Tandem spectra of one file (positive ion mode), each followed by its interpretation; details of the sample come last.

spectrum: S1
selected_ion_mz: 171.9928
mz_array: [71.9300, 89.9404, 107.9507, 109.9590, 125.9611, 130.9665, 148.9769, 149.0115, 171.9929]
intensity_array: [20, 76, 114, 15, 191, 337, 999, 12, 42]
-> Likely inorganic or metal-containing ion. (p = 0.80). tR 66 s.

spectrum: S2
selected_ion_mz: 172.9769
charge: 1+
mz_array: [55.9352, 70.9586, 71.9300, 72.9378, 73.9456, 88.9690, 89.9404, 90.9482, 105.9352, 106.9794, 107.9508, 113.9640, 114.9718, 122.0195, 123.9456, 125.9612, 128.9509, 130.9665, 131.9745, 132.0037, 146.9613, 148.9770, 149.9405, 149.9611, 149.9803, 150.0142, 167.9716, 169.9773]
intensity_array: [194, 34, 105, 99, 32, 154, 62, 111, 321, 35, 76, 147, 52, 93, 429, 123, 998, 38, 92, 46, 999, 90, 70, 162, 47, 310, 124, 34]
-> Likely inorganic or metal-containing ion. (p = 0.80). tR 68 s.

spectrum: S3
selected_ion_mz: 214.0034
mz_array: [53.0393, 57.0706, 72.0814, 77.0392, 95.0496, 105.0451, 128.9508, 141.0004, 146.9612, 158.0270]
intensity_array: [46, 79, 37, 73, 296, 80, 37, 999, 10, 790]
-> Fragments with one fitting formula: 105.0451 C6H5N2+. No confident formula. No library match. tR 68 s.

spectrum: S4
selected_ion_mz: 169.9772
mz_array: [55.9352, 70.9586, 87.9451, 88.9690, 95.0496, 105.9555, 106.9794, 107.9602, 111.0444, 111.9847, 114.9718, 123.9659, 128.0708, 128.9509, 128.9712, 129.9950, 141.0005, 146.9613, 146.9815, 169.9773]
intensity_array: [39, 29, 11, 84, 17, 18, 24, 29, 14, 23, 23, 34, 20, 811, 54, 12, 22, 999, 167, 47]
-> Likely inorganic or metal-containing ion. (p = 0.80). tR 69 s.

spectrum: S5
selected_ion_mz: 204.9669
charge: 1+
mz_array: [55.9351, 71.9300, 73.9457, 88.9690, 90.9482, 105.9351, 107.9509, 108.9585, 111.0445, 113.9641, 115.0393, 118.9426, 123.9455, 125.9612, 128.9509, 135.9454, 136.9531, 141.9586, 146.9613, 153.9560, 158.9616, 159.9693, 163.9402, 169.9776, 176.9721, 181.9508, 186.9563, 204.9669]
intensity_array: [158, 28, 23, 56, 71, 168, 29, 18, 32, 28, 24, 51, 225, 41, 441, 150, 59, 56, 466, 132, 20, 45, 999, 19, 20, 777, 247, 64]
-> Likely inorganic or metal-containing ion. (p = 0.80). tR 71 s.

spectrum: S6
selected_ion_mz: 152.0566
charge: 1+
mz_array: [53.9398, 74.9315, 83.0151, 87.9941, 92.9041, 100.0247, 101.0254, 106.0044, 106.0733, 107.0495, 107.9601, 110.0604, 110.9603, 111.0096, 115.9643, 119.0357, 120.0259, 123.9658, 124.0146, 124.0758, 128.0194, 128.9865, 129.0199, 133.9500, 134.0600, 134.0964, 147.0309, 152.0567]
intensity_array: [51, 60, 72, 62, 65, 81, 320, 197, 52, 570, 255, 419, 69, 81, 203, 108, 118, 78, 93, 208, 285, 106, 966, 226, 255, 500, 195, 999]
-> Best ion formula, uncertain: C5H6N5O+. tR 71 s.

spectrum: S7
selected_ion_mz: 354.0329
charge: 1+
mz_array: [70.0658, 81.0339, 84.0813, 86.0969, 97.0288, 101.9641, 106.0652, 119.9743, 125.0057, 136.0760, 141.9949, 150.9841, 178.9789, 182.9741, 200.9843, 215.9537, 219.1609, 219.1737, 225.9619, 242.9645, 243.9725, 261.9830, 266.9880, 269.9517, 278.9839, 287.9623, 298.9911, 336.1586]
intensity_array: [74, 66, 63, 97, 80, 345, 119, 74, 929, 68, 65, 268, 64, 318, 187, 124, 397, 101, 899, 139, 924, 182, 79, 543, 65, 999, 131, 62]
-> Likely inorganic or metal-containing ion. (p = 0.80). tR 73 s.

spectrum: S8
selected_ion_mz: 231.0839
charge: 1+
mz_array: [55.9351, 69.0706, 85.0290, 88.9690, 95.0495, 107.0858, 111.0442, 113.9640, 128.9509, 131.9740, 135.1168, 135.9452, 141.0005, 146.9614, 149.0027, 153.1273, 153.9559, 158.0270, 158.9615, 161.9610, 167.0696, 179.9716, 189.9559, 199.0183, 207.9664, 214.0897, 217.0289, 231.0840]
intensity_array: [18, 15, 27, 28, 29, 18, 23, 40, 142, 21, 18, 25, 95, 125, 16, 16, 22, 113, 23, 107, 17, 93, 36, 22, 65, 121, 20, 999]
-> Best ion formula, uncertain: C8H16NaO6+. This scan alone may not settle the call. tR 74 s.

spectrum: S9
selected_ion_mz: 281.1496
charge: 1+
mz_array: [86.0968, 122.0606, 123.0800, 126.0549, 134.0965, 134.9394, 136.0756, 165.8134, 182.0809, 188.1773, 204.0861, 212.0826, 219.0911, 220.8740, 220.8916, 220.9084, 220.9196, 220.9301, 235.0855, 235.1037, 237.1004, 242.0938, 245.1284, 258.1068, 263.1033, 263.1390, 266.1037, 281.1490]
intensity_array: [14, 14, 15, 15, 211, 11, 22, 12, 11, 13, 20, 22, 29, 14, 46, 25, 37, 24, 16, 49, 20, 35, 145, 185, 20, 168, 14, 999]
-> Ion formula C14H21N2O4+; adduct and structure open. This scan alone may not settle the call. (p = 0.93). tR 75 s.
Peak formulas, by exact mass: m/z 86.0968 C5H12N+ (C9H9NO4 lost) | m/z 122.0606 C7H8NO+ (C7H13NO3 lost) | m/z 123.0800 C8H11O+ (C6H10N2O3 lost) | m/z 126.0549 C6H8NO2+ (C8H13NO2 lost) | m/z 134.0965 C9H12N+ (C5H9NO4 lost) | m/z 136.0756 C8H10NO+ (C6H11NO3 lost) | m/z 182.0809 C9H12NO3+ (C5H9NO lost) | m/z 212.0826 C14H12O2+• | m/z 245.1284 C14H17N2O2+ (2 H2O lost) | m/z 263.1390 C14H19N2O3+ (H2O lost) | m/z 281.1490 precursor

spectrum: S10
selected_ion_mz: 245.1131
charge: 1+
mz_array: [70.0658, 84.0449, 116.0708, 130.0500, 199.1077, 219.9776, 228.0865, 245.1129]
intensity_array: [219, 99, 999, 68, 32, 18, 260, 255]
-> Tentatively gamma-Glutamylproline, NC(CCC(=O)N1CCCC1C(=O)O)C(=O)O (C10H16N2O5, [M+H]+). Class: Carboxylic acids and derivatives. (p = 0.62). tR 76 s.
Peak formulas, by exact mass: m/z 70.0658 C4H8N+ (C6H9NO5 lost) | m/z 84.0449 C4H6NO+ (C6H11NO4 lost) | m/z 116.0708 C5H10NO2+ (C5H7NO3 lost) | m/z 130.0500 C5H8NO3+ (C5H9NO2 lost) | m/z 228.0865 C10H14NO5+ (NH3 lost) | m/z 245.1129 precursor
Possible structures for C10H16N2O5 [M+H]+ (probability): gamma-Glutamylproline, NC(CCC(=O)N1CCCC1C(=O)O)C(=O)O (0.62) | Glu-Pro, NC(CCC(=O)O)C(=O)N1CCCC1C(=O)O (0.04) | not listed (0.34)

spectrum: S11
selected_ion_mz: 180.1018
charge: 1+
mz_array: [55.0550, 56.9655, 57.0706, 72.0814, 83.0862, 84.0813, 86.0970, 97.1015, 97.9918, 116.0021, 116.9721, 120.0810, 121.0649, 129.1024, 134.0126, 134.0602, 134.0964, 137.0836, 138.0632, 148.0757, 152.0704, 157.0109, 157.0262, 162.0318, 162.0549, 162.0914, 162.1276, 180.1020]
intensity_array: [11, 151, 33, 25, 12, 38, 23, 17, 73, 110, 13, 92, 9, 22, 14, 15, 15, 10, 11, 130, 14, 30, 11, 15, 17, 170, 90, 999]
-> C10H14NO2+; most likely C10H13NO2 as [M+H]+. No structure assigned. tR 76 s.

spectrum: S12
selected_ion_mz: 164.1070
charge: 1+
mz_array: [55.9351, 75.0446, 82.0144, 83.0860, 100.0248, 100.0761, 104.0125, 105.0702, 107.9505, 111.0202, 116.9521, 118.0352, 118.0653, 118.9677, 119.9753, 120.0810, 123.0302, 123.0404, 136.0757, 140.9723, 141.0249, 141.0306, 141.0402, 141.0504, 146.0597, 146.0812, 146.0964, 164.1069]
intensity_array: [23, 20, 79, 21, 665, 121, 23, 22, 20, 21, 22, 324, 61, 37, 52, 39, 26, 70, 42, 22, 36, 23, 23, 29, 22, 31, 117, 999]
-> Best ion formula, uncertain: C10H14NO+. tR 76 s.

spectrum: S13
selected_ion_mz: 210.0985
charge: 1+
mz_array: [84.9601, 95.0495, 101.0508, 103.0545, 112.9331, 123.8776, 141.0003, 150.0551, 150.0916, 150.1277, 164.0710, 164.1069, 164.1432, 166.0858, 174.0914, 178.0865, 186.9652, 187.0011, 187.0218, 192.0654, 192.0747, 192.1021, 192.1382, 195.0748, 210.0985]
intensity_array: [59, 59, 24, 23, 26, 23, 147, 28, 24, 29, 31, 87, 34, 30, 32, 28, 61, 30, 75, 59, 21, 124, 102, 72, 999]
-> Best ion formula, uncertain: C8H12N5O2+. This scan alone may not settle the call. tR 77 s.

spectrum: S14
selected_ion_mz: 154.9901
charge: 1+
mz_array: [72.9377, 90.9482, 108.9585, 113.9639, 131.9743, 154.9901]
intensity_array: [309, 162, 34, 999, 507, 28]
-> Likely inorganic or metal-containing ion. (p = 0.80). tR 78 s.

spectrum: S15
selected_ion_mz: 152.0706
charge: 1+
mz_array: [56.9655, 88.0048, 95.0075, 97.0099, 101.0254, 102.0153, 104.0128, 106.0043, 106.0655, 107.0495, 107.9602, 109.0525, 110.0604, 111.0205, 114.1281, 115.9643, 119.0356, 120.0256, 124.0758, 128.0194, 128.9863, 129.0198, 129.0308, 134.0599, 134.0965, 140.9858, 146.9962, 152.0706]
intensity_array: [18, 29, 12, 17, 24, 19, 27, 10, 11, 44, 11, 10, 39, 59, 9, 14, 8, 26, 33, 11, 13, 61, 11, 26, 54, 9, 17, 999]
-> C8H10NO2+; most likely C8H9NO2 as [M+H]+. No structure assigned. tR 78 s.

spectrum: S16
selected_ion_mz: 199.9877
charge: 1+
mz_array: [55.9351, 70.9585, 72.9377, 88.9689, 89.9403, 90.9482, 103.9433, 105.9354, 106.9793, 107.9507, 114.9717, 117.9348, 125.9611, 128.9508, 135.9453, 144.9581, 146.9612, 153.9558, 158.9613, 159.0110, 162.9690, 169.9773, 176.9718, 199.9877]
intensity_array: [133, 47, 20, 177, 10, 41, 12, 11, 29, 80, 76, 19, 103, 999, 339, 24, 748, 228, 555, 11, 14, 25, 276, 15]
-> Likely inorganic or metal-containing ion. (p = 0.80). tR 80 s.

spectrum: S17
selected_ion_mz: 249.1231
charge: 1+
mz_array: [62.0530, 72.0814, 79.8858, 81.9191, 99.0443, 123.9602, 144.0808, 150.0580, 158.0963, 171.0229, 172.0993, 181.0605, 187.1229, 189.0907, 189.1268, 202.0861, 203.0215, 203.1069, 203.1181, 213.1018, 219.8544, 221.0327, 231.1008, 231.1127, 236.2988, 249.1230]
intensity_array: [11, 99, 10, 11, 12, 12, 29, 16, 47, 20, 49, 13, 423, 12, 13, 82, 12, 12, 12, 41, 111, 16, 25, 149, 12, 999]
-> Best ion formula, uncertain: C13H17N2O3+. (p = 0.81). tR 80 s.
Peak formulas, by exact mass: m/z 72.0814 C4H10N+ (C9H7NO3 lost) | m/z 144.0808 C10H10N+ (C3H7NO3 lost) | m/z 158.0963 C11H12N+ (C2H5NO3 lost) | m/z 172.0993 C11H12N2+• | m/z 187.1229 C12H15N2+ (CH2O3 lost) | m/z 202.0861 C12H12NO2+ (CH5NO lost) | m/z 213.1018 C13H13N2O+ (2 H2O lost) | m/z 231.1127 C13H15N2O2+ (H2O lost) | m/z 249.1230 precursor

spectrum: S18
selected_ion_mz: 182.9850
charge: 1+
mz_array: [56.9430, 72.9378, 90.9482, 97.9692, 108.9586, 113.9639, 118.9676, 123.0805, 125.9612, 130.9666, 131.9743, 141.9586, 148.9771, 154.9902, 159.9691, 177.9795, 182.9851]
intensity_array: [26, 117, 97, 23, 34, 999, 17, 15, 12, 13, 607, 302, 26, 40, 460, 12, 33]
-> Likely inorganic or metal-containing ion. (p = 0.80). tR 80 s.

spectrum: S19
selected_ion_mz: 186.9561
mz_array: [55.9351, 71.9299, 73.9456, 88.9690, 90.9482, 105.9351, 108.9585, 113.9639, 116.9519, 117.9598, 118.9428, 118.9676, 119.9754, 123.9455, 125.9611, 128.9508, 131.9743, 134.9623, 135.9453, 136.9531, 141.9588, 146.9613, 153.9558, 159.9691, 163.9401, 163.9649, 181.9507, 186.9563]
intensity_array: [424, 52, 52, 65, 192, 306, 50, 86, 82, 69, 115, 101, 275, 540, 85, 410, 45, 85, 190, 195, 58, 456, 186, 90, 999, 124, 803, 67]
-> Likely inorganic or metal-containing ion. (p = 0.80). tR 81 s.

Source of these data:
Source given for the study: environmental samples
Study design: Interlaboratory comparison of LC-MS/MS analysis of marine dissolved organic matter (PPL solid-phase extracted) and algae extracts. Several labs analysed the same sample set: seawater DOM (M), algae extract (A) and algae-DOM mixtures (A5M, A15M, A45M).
Material: algae extract 45% in marine DOM
Extract: PPL solid-phase extraction
Method: laboratory 8
Title: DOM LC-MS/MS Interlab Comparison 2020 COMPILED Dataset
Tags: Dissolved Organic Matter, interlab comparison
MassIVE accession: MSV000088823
